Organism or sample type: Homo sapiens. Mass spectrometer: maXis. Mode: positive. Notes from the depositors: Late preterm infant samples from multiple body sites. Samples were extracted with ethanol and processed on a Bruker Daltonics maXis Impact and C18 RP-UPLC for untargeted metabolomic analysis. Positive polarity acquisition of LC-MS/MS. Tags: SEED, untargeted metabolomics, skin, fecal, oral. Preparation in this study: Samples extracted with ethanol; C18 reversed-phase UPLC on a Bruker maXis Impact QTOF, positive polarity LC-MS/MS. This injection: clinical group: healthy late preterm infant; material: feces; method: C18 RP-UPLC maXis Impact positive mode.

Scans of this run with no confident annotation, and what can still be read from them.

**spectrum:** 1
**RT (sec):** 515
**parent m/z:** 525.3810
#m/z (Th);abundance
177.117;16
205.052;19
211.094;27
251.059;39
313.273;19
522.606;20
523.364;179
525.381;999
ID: Likely formula C28H54O7 ([M+Na]+, ion C28H54NaO7+).

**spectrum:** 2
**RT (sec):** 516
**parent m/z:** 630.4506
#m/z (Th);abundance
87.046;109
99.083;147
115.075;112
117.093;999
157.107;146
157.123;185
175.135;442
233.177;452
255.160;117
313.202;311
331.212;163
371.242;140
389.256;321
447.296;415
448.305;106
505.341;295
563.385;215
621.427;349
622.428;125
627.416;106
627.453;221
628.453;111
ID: Fragments with one fitting formula: 99.083 C6H11O+, 87.046 C4H7O2+.

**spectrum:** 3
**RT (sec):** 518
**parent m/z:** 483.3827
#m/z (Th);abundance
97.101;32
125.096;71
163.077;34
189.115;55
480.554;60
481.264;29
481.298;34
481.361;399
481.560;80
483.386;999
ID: Best ion formula, uncertain: C30H52NaO3+. A better scan would help confirm this.

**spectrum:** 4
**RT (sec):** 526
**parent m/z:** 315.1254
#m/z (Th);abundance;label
105.035;376;C7H5O+
149.062;999;C9H9O2+
150.064;102;
ID: [M+H]+ of C18H18O5; probably Diethylene glycol dibenzoate, O=C(OCCOCCOC(=O)c1ccccc1)c1ccccc1 or a near isomer. (p = 0.89).
Candidates for C18H18O5 [M+H]+, with the chance of each: Diethylene glycol dibenzoate, O=C(OCCOCCOC(=O)c1ccccc1)c1ccccc1: 0.45 | other: 0.55

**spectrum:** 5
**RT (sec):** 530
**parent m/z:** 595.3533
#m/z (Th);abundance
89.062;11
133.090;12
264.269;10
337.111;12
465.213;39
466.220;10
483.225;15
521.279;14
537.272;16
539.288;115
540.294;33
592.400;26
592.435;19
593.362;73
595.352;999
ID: Neutral losses: C4H8 to 539.288. Fragments with one fitting formula: 89.062 C4H9O2+.

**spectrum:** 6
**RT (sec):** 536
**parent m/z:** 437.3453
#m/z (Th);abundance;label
95.088;57;C7H11+
121.103;72;C9H13+
123.118;51;C9H15+
133.103;44;C10H13+
135.117;88;C10H15+
137.131;43;
147.118;57;C11H15+
149.097;102;C10H13O+
161.131;85;C12H17+
175.149;62;C13H19+
177.128;50;C12H17O+
177.165;51;C13H21+
187.149;55;C14H19+
189.167;91;
191.181;80;C14H23+
233.191;77;C16H25O+
235.173;68;C15H23O2+
261.224;47;C18H29O+
287.239;248;C20H31O+
419.336;50;C30H43O+
423.369;110;
437.346;999;precursor
ID: Composition C30H45O2+; not identified further. A better scan would help confirm this. (p = 0.98).
Candidates for C30H44O2 [M+H]+, with the chance of each: CC1CCC2(C)CCC3(C)C(=CC(=O)C4C5(C)C=CC(=O)C(C)(C)C5CCC43C)C2C1C (in silico): 0.08 | CC1(C)CCC2(C)CCC3(C)C(=CC(=O)C4C5(C)C=CC(=O)C(C)(C)C5CCC43C)C2C1 (in silico): 0.05 | other: 0.87

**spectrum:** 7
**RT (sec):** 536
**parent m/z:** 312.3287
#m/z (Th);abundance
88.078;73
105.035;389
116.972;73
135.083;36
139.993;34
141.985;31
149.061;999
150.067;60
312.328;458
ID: Composition C20H42NO+; not identified further. A better scan would help confirm this. Some main peaks are unassigned, so the spectrum may be mixed.

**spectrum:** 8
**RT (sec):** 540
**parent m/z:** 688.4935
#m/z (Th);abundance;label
99.081;135;C6H11O+
115.077;200;C6H11O2+
117.093;999;C6H13O2+
157.104;210;
157.123;345;C9H17O2+
175.134;779;C9H19O3+
186.124;195;
233.175;320;C12H25O4+
255.158;146;C14H23O4+
291.215;158;
313.201;343;C17H29O5+
331.212;215;C17H31O6+
371.243;203;C20H35O6+
389.254;670;C20H37O7+
447.299;486;C23H43O8+
448.302;155;
505.340;611;C26H49O9+
563.385;452;C29H55O10+
621.421;396;
679.467;224;
686.460;553;
686.962;344;
ID: Best ion formula, uncertain: C37H70NO10+.

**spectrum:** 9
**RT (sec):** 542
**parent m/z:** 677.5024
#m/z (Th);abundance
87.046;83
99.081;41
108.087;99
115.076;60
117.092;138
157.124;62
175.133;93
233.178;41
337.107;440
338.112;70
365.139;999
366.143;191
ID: Best ion formula, uncertain: C37H70N2NaO7+. A better scan would help confirm this.

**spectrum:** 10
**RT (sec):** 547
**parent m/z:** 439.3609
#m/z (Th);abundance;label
95.086;29;C7H11+
109.103;25;C8H13+
133.101;40;C10H13+
135.082;35;C9H11O+
135.117;50;C10H15+
137.132;30;C10H17+
147.119;35;C11H15+
149.098;74;C10H13O+
149.133;58;C11H17+
161.134;30;C12H17+
163.114;26;C11H15O+
163.148;39;C12H19+
175.150;24;C13H19+
205.162;29;
205.196;29;C15H25+
215.183;23;C16H23+
233.157;65;C15H21O2+
233.191;39;C16H25O+
287.239;91;C20H31O+
301.225;27;
421.350;36;C30H45O+
439.360;999;precursor
ID: Likely formula C30H46O2 ([M+H]+, ion C30H47O2+). A better scan would help confirm this. (p = 0.76)

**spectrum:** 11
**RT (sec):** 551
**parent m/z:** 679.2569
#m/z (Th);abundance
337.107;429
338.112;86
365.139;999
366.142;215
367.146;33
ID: Candidate ion formulas, none certain: C33H43O15+, score 0.26; C31H44NaO15+, score 0.09.

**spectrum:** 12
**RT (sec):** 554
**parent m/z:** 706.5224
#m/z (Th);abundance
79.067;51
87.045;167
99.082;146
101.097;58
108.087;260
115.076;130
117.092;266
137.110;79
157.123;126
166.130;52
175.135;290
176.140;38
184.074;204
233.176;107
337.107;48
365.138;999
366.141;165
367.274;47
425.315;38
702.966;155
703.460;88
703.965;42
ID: Fragments with one fitting formula: 137.110 C8H13N2+, 87.045 C4H7O2+.

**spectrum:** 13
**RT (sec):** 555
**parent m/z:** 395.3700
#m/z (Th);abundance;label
81.072;190;C6H9+
91.055;143;C7H7+
95.087;234;C7H11+
105.071;265;C8H9+
107.087;180;C8H11+
109.102;166;C8H13+
117.072;243;C9H9+
119.087;150;C9H11+
131.087;290;C10H11+
133.103;491;C10H13+
135.118;197;C10H15+
143.087;143;C11H11+
145.102;999;C11H13+
147.118;561;C11H15+
157.102;281;C12H13+
159.118;781;C12H15+
161.133;216;C12H17+
173.133;200;C13H17+
199.149;185;C15H19+
213.164;152;C16H21+
255.213;140;C19H27+
395.370;702;precursor
ID: Best ion formula, uncertain: C29H47+. (p = 0.88).
Candidates, with the chance of each: Ikshusterol, CCC(CCC(C)C1CCC2C3C(O)C=C4CC(O)CCC4(C)C3CCC12C)C(C)C as [M+H-2H2O]+: 0.19 | Stigmast-4-ene-3,6-diol, CCC(CCC(C)C1CCC2C3CC(O)C4=CC(O)CCC4(C)C3CCC12C)C(C)C as [M+H-2H2O]+: 0.04 | CCC(CCC(C)C1CCC2C3C=CC4=CC=CCC4(C)C3CCC12C)C(C)C as [M+H]+: 0.04 | other: 0.73

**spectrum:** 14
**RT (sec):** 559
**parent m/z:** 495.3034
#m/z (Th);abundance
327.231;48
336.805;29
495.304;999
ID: Composition C29H45NaO3P+; not identified further. This ion alone may not settle the call.

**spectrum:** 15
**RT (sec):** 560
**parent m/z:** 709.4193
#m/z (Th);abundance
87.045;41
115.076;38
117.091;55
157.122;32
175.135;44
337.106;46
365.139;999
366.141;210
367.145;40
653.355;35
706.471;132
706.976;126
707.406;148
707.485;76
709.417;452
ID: Candidate ion formulas, none certain: C38H61O12+, score 0.20.

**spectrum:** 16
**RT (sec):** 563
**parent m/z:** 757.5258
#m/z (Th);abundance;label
99.081;14;C6H11O+
115.074;9;C6H11O2+
117.092;35;C6H13O2+
157.105;17;
175.133;22;C9H19O3+
184.074;62;
186.126;17;C11H17NNa+
215.151;9;C12H20N2Na+
233.176;20;
331.213;14;
337.108;9;
389.252;26;
445.236;22;
447.297;30;
448.299;10;
505.340;32;
506.344;9;
563.378;26;
621.424;18;
679.462;16;
737.512;15;
757.526;999;precursor
ID: Best ion formula, uncertain: C42H75N2NaO6P+. This ion alone may not settle the call. (p = 0.87)

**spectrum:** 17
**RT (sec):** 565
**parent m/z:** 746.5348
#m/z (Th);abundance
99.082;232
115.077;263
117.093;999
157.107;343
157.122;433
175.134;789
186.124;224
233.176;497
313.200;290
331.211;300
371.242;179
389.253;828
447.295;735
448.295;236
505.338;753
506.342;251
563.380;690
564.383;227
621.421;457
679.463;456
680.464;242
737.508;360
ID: Candidate ion formulas, none certain: C40H77NO9P+, score 0.38.

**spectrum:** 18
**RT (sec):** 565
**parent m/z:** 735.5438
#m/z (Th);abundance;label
87.046;452;C4H7O2+
99.082;350;C6H11O+
101.098;101;C6H13O+
108.087;928;
115.077;539;C6H11O2+
117.093;956;C6H13O2+
118.094;80;
137.108;347;
157.124;567;C9H17O2+
158.127;66;
166.129;218;
175.134;999;C9H19O3+
176.136;108;
184.075;157;
233.175;397;
291.217;109;
309.229;95;
337.111;83;
349.261;72;
367.271;136;C17H40N2O4P+
421.236;75;
425.310;125;C28H41O3+
ID: Best ion formula, uncertain: C42H76N2O6P+. A better scan would help confirm this. (p = 0.86)

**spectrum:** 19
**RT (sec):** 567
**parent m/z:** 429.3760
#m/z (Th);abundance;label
95.087;61;C7H11+
107.089;58;
121.101;49;C9H13+
123.118;47;C9H15+
125.059;44;C7H9O2+
137.135;60;C10H17+
145.099;59;
147.118;52;C11H15+
149.133;49;C11H17+
157.102;44;C12H13+
159.118;118;C12H15+
161.097;60;C11H13O+
163.112;59;C11H15O+
175.113;119;C12H15O+
187.146;54;
211.148;43;C16H19+
253.197;45;
393.356;104;C29H45+
394.352;49;
411.366;228;C29H47O+
412.364;65;
429.375;999;precursor
ID: Likely formula C29H48O2 ([M+H]+, ion C29H49O2+). (p = 0.77).
Candidates for C29H48O2 [M+H]+, with the chance of each: CCC(CCC(C)C1CCC2C3C(=O)C=C4CC(O)CCC4(C)C3CCC12C)C(C)C: 0.12 | CCC(CCC(C)C1CCC2C3C(C=O)=C4CC(O)CCC4(C)C3CCC12C)C(C)C: 0.08 | Stigmastane-3,6-dione, CCC(CCC(C)C1CCC2C3CC(=O)C4CC(=O)CCC4(C)C3CCC12C)C(C)C: 0.04 | other: 0.76

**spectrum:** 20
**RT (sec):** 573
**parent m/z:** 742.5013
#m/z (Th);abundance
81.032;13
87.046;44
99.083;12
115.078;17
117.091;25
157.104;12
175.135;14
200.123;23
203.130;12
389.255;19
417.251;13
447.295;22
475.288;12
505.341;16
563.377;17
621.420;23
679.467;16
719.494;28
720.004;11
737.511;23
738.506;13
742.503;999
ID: Fragments with one fitting formula: 99.083 C6H11O+, 87.046 C4H7O2+.

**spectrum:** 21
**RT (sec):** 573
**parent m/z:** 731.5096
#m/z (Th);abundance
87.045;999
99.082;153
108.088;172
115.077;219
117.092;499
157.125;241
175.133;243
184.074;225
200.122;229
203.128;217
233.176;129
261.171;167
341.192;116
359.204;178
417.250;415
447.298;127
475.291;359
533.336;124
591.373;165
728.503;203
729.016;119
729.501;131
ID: Fragments with one fitting formula: 157.125 C9H17O2+, 87.045 C4H7O2+.

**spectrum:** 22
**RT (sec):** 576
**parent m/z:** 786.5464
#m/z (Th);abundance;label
115.077;11;C6H11O2+
117.092;45;C6H13O2+
157.106;21;
175.134;27;C9H19O3+
184.075;16;
186.125;20;C11H17NNa+
233.175;21;C12H25O4+
313.198;10;
331.212;11;
389.255;27;
390.257;9;
447.295;39;
448.301;10;
505.338;39;
506.343;11;
563.378;30;
564.383;13;
621.424;23;
622.424;9;
679.466;22;
737.508;18;
786.547;999;precursor
ID: Probably PC O-36:6, C44H78NO7P, as [M+Na]+. This ion alone may not settle the call. (p = 0.72)
